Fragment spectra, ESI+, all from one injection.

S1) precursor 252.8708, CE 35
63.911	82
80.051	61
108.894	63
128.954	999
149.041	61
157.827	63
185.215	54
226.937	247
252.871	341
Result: Likely inorganic or metal-containing ion. Estimated probability 0.65. Eluted at 19.5 min.

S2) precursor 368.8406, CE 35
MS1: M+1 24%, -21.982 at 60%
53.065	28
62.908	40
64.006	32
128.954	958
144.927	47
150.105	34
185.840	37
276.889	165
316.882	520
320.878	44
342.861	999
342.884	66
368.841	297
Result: Likely inorganic or metal-containing ion. Estimated probability 0.80. Eluted at 19.8 min.

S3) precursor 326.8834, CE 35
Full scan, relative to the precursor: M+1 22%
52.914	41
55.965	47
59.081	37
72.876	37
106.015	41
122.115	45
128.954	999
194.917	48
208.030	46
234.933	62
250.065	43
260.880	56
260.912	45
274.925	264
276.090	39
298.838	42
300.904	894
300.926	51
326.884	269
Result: Likely inorganic or metal-containing ion. Estimated probability 0.80. Eluted at 20.2 min.

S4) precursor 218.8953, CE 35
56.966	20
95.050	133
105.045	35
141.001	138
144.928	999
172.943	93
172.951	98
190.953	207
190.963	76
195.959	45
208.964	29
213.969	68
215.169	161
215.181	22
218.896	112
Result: Likely inorganic or metal-containing ion. Estimated probability 0.80. The spectrum may be mixed. Eluted at 19.0 min.

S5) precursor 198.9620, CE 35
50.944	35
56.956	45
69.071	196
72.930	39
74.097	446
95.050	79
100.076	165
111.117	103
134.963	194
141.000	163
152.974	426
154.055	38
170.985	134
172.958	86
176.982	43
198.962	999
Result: Unknown. The spectrum may be mixed. Eluted at 18.9 min.

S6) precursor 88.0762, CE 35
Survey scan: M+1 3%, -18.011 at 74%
53.039	38
70.066	999 "C4H8N+"
71.050	117 "C4H7O+"
71.069	255
88.076	844 "precursor"
Result: Likely formula C4H9NO ([M+H]+, ion C4H10NO+). Estimated probability 0.84. Eluted at 18.9 min.
Ranked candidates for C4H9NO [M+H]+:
8% 3-aminobut-3-en-2-ol, C=C(N)C(C)O
3% 2-(methylideneamino)propan-1-ol, C=NC(C)CO
89% not listed

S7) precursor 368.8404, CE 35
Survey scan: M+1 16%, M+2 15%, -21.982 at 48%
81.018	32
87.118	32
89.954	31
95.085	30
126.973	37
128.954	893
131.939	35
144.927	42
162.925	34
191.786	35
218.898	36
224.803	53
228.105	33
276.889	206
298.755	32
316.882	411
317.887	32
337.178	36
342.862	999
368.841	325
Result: Likely inorganic or metal-containing ion. Estimated probability 0.80. Eluted at 19.1 min.

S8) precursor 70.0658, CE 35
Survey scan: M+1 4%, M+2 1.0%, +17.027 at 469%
53.039	74 "C4H5+"
55.042	6
68.050	18
70.066	999 "precursor"
Result: Tentative composition C4H8N+. Estimated probability 0.63. Eluted at 18.9 min.

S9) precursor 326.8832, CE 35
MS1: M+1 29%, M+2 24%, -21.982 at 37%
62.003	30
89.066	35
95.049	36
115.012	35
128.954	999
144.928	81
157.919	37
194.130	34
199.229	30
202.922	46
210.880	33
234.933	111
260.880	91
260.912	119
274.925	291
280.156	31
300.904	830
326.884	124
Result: Likely inorganic or metal-containing ion. Estimated probability 0.80. Eluted at 18.8 min.

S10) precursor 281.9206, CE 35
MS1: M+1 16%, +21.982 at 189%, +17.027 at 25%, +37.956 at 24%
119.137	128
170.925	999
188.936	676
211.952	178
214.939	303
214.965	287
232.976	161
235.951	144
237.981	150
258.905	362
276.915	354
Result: Likely inorganic or metal-containing ion. Estimated probability 0.80. Eluted at 19.4 min.

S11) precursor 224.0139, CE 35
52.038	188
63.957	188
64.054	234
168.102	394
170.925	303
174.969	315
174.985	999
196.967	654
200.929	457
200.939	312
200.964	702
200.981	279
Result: Likely inorganic or metal-containing ion. Estimated probability 0.80. Eluted at 19.9 min.

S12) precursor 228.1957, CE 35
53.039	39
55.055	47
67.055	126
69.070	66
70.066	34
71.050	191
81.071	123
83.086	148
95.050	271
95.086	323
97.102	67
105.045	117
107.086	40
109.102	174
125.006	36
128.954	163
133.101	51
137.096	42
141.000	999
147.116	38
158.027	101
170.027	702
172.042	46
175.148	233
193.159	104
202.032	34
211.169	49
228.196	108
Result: The ion is C13H26NO2+. The spectrum may be mixed. Eluted at 19.8 min.

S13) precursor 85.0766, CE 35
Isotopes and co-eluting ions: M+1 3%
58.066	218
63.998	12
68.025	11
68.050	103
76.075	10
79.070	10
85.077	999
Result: Precursor loses NH3 to 68.050, HCN to 58.066. Eluted at 19.7 min.

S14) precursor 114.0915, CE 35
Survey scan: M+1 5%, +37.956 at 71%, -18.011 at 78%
55.055	7 "C4H7+"
58.066	16 "C3H8N+"
59.069	14
68.050	14 "C4H6N+"
69.034	5 "C4H5O+"
69.071	46 "C5H9+"
70.066	78 "C4H8N+"
71.069	95
72.082	38 "C4H10N+"
73.085	9
79.055	65 "C6H7+"
86.061	10 "C4H8NO+"
86.097	11 "C5H12N+"
96.081	62 "C6H10N+"
97.065	21 "C6H9O+"
97.085	118
114.092	999 "precursor"
Result: Likely formula C6H11NO ([M+H]+, ion C6H12NO+). Estimated probability 0.80. Eluted at 19.0 min.
Ranked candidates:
11% Caprolactam, OC1=NCCCCC1 as [M+H]+
11% 3-iminohexan-2-one, CCCC(=N)C(C)=O as [M+H]+
9% Aminocaproic acid, NCCCCCC(=O)O as [M+H-H2O]+
3% Leucine, CC(C)CC(N)C(=O)O as [M+H-H2O]+
66% not listed

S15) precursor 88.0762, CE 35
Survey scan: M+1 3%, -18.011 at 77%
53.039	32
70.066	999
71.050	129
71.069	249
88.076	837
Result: Precursor loses NH3 to 71.050, H2O to 70.066. Eluted at 19.6 min.

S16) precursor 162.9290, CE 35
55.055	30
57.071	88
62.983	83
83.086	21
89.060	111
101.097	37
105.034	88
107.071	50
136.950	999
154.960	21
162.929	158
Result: Unassigned. Eluted at 19.3 min.

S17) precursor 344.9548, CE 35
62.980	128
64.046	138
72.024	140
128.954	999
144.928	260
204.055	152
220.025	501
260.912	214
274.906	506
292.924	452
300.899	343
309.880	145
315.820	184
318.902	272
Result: Likely inorganic or metal-containing ion. Estimated probability 0.65. Eluted at 20.1 min.

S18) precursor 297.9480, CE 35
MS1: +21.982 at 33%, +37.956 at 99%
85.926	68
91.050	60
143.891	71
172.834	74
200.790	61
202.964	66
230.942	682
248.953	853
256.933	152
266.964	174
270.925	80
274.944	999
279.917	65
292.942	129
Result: Likely inorganic or metal-containing ion. Estimated probability 0.80. Eluted at 19.5 min.

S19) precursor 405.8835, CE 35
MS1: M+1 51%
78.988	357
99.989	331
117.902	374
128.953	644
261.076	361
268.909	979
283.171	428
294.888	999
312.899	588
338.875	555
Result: Likely inorganic or metal-containing ion. Estimated probability 0.80. Eluted at 19.6 min.

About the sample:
Instrument: Q Exactive
Run details: method: HILIC positive mode DDA; treatment: 13C7,15N-labelled homarine; dose: 90 nM; latitude and longitude as deposited: 48.15 N, 123.01 W; material: marine particulate matter on filter; setting: Puget Sound seawater, 8 m depth, summer; time: 24 hours
Data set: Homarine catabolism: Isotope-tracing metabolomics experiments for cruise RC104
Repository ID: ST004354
